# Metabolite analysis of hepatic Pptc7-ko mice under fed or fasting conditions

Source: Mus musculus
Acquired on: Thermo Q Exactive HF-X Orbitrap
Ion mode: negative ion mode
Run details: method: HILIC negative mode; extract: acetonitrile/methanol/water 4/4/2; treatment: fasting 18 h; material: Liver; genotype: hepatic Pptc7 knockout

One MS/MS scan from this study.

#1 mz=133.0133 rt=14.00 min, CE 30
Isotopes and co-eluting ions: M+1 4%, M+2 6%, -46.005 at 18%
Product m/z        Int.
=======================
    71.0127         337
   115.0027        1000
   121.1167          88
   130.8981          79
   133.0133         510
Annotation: Composition C4H5O5-; not identified further. This scan alone may not settle the call. (p = 0.96)
